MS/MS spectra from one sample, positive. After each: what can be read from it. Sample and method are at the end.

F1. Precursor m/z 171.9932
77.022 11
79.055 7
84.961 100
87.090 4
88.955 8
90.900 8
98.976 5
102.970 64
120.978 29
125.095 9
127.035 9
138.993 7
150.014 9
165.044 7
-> Reads as inorganic or metal-containing ion. RT 112 s.

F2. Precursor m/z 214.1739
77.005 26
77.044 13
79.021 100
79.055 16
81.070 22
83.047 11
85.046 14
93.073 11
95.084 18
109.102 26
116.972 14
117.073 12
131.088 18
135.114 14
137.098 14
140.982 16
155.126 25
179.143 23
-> No confident formula. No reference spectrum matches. RT 152 s.

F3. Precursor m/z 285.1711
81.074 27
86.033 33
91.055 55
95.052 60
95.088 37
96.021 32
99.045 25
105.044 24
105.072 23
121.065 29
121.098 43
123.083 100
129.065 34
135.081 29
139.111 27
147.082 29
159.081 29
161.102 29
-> The ion is C15H25O5+. This scan alone may not settle the call. Some main peaks are unassigned, so the spectrum may be mixed. RT 143 s.

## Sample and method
Sample origin: Mus musculus
Mass spectrometer: maXis
Preparation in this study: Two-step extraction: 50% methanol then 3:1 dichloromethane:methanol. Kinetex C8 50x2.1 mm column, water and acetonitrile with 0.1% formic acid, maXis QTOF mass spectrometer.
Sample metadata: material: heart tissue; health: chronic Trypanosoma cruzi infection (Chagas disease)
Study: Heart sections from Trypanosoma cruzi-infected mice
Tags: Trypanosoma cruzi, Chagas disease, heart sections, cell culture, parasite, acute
